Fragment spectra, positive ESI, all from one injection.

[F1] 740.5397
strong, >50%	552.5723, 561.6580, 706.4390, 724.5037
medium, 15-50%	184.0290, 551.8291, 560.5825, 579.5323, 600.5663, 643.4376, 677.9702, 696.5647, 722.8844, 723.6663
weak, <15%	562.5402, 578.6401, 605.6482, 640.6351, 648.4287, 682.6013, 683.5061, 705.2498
Tentative composition C38H79NO10P+. Much of the strong signal is not assigned to this ion. Retention time: 48.3 min.

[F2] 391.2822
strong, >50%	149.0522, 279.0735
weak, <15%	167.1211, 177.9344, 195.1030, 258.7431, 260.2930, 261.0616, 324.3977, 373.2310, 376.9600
Tentative composition C24H39O4+. This scan alone may not settle the call. Much of the strong signal is not assigned to this ion. Retention time: 48.3 min.

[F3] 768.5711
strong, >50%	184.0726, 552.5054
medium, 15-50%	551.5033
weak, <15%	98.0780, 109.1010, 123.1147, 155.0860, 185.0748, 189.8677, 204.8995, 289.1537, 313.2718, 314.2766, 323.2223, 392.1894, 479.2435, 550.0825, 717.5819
Tentative composition C40H83NO10P+. Retention time: 48.3 min.

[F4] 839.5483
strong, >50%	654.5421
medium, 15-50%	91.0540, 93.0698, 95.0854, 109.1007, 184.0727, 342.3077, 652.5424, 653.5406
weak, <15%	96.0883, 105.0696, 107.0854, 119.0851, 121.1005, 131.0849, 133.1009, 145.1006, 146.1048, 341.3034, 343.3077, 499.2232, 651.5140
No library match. No formula scored well. Small ions: 145.1006 C11H13+, 133.1009 C10H13+, 131.0849 C10H11+, 121.1005 C9H13+, 119.0851 C9H11+, 109.1007 C8H13+, 107.0854 C8H11+, 105.0696 C8H9+, 95.0854 C7H11+, 93.0698 C7H9+, 91.0540 C7H7+. Retention time: 48.4 min.

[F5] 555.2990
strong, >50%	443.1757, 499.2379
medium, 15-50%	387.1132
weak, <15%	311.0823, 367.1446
C36H44O3P+; most likely C36H43O3P as [M+H]+. No structure assigned. Likely class: Benzene and substituted derivatives. Estimated probability 0.86. Retention time: 48.4 min.
Fragment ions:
  367.1446: C22H24O3P+ (loss of C14H20)
  387.1132: C24H20O3P+ (loss of C12H24)
  443.1757: C28H28O3P+ (loss of C8H16)
  499.2379: C32H36O3P+ (loss of C4H8)

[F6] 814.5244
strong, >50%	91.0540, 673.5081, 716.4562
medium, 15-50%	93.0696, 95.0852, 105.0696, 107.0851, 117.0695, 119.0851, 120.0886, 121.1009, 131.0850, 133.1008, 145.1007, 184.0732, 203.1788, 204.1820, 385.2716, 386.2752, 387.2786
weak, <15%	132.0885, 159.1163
Tentative composition C47H75NO8P+. Likely class: Glycerophospholipids. What was isolated is the M+2 isotope of that ion. Estimated probability 0.89. Retention time: 48.4 min.

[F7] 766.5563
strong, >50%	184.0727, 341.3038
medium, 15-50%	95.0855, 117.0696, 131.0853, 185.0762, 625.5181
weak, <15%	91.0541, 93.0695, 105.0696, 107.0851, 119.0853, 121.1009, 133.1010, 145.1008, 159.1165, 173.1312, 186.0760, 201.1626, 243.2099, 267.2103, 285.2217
Tentative composition C40H81NO10P+. This ion alone may not settle the call. Estimated probability 0.59. Retention time: 48.5 min.
Fragment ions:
  91.0541: C7H7+
  93.0695: C7H9+
  95.0855: C7H11+
  105.0696: C8H9+
  107.0851: C8H11+
  117.0696: C9H9+
  119.0853: C9H11+
  121.1009: C9H13+
  131.0853: C10H11+
  133.1010: C10H13+
  145.1008: C11H13+
  159.1165: C12H15+
  173.1312: C13H17+
  184.0727: C5H15NO4P+
  201.1626: C15H21+
  243.2099: C18H27+
  267.2103: C20H27+
  285.2217: C20H29O+
  341.3038: C21H41O3+

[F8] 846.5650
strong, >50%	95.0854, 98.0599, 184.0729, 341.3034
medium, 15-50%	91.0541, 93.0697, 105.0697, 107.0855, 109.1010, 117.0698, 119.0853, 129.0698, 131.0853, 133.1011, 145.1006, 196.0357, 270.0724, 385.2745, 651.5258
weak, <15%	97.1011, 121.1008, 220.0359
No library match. No formula scored well. Small ions: 145.1006 C11H13+, 133.1011 C10H13+, 131.0853 C10H11+, 129.0698 C10H9+, 121.1008 C9H13+, 119.0853 C9H11+, 117.0698 C9H9+, 109.1010 C8H13+, 107.0855 C8H11+, 105.0697 C8H9+, 98.0599 C5H8NO+, 97.1011 C7H13+, 95.0854 C7H11+, 93.0697 C7H9+, 91.0541 C7H7+. Retention time: 48.5 min.

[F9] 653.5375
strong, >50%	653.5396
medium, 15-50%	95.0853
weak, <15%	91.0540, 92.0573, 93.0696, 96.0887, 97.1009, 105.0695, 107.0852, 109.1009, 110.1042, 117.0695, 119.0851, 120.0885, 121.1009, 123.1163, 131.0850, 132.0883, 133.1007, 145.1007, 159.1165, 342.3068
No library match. No formula scored well. Small ions: 159.1165 C12H15+, 145.1007 C11H13+, 133.1007 C10H13+, 131.0850 C10H11+, 123.1163 C9H15+, 121.1009 C9H13+, 119.0851 C9H11+, 117.0695 C9H9+, 109.1009 C8H13+, 107.0852 C8H11+, 105.0695 C8H9+, 97.1009 C7H13+, 95.0853 C7H11+, 93.0696 C7H9+, 91.0540 C7H7+. Retention time: 48.6 min.

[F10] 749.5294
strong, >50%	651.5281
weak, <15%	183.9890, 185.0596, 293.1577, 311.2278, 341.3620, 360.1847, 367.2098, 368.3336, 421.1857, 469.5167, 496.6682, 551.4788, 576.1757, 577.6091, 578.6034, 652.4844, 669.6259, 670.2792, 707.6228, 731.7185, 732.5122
Tentative composition C40H78O10P+. Retention time: 48.6 min.
Fragment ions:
  185.0596: C12H9O2+
  293.1577: C13H25O7+
  367.2098: C20H31O6+
  651.5281: C36H76O7P+ (loss of C4H2O3)

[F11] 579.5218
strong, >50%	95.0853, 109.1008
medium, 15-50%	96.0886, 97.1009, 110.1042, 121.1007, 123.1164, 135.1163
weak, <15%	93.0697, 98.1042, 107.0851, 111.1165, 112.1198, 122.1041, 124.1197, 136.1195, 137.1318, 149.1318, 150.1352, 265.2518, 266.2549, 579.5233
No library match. Ranked ion formulas (unconfirmed): C39H67N2O+ (67% of fragment height). Small ions: 149.1318 C11H17+, 137.1318 C10H17+, 135.1163 C10H15+, 123.1164 C9H15+, 121.1007 C9H13+, 111.1165 C8H15+, 109.1008 C8H13+, 107.0851 C8H11+, 97.1009 C7H13+, 95.0853 C7H11+, 93.0697 C7H9+. Retention time: 48.6 min.

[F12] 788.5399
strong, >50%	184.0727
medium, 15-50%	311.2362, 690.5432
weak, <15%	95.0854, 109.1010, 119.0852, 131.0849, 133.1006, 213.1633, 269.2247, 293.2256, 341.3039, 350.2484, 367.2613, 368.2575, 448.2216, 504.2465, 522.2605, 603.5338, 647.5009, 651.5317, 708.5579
Tentatively the lipid PS 36:2 (C42H78NO10P, [M+H]+). Estimated probability 0.56. Retention time: 48.9 min.
Fragment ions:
  95.0854: C7H11+
  109.1010: C8H13+
  184.0727: C5H15NO4P+
  293.2256: C22H29+
  311.2362: C22H31O+
  341.3039: C21H41O3+
  368.2575: C24H34NO2+
  603.5338: C39H71O4+ (loss of C3H8NO6P)
  647.5009: C36H72O7P+ (loss of C6H7NO3)
  690.5432: C38H77NO7P+ (loss of C4H2O3)

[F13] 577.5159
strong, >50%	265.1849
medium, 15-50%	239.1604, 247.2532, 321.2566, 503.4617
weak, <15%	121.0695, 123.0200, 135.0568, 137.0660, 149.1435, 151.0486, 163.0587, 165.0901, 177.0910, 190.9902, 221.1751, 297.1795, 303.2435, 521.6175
Ion formula C37H69O4+; adduct and structure open. This scan alone may not settle the call. Retention time: 49.0 min.

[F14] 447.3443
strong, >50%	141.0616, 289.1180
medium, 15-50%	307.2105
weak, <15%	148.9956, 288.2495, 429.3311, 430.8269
Tentative composition C28H47O4+. Much of the strong signal is not assigned to this ion. Retention time: 49.0 min.

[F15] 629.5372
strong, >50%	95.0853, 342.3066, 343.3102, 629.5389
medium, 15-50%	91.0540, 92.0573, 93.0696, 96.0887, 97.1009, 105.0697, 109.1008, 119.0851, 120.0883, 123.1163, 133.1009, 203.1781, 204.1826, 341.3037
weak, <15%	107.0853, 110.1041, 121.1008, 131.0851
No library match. No formula scored well. Small ions: 133.1009 C10H13+, 131.0851 C10H11+, 123.1163 C9H15+, 121.1008 C9H13+, 119.0851 C9H11+, 109.1008 C8H13+, 107.0853 C8H11+, 105.0697 C8H9+, 97.1009 C7H13+, 95.0853 C7H11+, 93.0696 C7H9+, 91.0540 C7H7+. Retention time: 49.0 min.

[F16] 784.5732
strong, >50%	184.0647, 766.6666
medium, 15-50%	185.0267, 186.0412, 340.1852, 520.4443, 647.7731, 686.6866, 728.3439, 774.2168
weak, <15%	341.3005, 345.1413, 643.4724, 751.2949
Tentative composition C44H81NO8P+. What was isolated is the M+2 isotope of that ion. Retention time: 49.1 min.

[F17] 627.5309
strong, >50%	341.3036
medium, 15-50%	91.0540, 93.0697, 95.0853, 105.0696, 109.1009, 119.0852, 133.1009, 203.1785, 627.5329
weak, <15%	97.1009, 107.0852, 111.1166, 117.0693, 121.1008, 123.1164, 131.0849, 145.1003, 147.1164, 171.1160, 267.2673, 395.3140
Tentative composition C41H71O4+. Retention time: 49.1 min.
Fragment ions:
  91.0540: C7H7+
  93.0697: C7H9+
  95.0853: C7H11+
  97.1009: C7H13+
  105.0696: C8H9+
  107.0852: C8H11+
  109.1009: C8H13+
  111.1166: C8H15+
  117.0693: C9H9+
  119.0852: C9H11+
  121.1008: C9H13+
  123.1164: C9H15+
  131.0849: C10H11+
  133.1009: C10H13+
  145.1003: C11H13+
  147.1164: C11H15+
  171.1160: C13H15+
  203.1785: C15H23+
  267.2673: C18H35O+
  341.3036: C21H41O3+
  395.3140: C24H43O4+
  627.5329: precursor

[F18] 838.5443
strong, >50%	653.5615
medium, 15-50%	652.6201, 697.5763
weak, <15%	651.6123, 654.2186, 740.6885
Tentative composition C46H79NO10P+. What was isolated is the M+2 isotope of that ion. Retention time: 49.1 min.

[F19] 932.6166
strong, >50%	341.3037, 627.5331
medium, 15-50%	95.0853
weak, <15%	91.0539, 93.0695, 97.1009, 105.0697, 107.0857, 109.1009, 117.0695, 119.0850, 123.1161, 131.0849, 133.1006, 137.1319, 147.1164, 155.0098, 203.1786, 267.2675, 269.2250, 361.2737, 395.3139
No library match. No formula scored well. Small ions: 133.1006 C10H13+, 119.0850 C9H11+, 109.1009 C8H13+, 105.0697 C8H9+, 97.1009 C7H13+, 95.0853 C7H11+, 93.0695 C7H9+, 91.0539 C7H7+. Retention time: 49.2 min.

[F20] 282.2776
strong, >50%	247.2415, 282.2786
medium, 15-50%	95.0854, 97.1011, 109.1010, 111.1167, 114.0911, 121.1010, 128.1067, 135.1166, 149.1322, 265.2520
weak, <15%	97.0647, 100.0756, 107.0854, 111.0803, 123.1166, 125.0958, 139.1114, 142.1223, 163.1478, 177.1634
Tentatively the lipid FA 18:1 amide (C18H35NO, [M+H]+). Estimated probability 0.53. Retention time: 49.2 min.
Fragment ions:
  95.0854: C7H11+ (loss of C11H25NO)
  97.0647: C6H9O+ (loss of C12H27N)
  97.1011: C7H13+ (loss of C11H23NO)
  100.0756: C5H10NO+ (loss of C13H26)
  107.0854: C8H11+ (loss of C10H25NO)
  109.1010: C8H13+ (loss of C10H23NO)
  111.0803: C7H11O+ (loss of C11H25N)
  111.1167: C8H15+ (loss of C10H21NO)
  114.0911: C6H12NO+ (loss of C12H24)
  121.1010: C9H13+ (loss of C9H23NO)
  123.1166: C9H15+ (loss of C9H21NO)
  125.0958: C8H13O+ (loss of C10H23N)
  128.1067: C7H14NO+ (loss of C11H22)
  135.1166: C10H15+ (loss of C8H21NO)
  139.1114: C9H15O+ (loss of C9H21N)
  142.1223: C8H16NO+ (loss of C10H20)
  149.1322: C11H17+ (loss of C7H19NO)
  247.2415: C18H31+ (loss of H2O + NH3)
  265.2520: C18H33O+ (loss of NH3)
  282.2786: precursor

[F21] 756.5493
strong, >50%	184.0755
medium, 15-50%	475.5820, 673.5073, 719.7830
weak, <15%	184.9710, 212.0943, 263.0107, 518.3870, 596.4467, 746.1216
Probably PC 34:3, C42H78NO8P, as [M+H]+. Estimated probability 0.80. Retention time: 49.4 min.
Fragment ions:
  184.0755: C12H10NO+
  263.0107: C12H8O5P+
  518.3870: C32H55O3P+•

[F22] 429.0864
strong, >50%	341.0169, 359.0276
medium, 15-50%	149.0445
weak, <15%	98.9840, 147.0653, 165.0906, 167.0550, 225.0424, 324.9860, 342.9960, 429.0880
Reads as siloxane background ion. Estimated probability 0.95. Retention time: 49.4 min.

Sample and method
Organism or sample type: Mus musculus
Acquired on: LTQ Orbitrap Velos
Study design: Lipidomics of C57BL/6J mouse cortex after infection with wild-type West Nile virus, an E218A mutant, or mock inoculation with PBS. Samples were collected at 1, 2, 4 and 6 days after infection with 5 mice per group.
Extract: MPLEx chloroform/methanol, lipid phase
Treatment: mock (PBS)
Method: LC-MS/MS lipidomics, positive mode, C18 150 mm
Strain: C57BL/6J
Material: brain cortex
Time: 2 days
Project: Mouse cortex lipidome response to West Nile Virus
Tags: omics, lipidomics, WNV
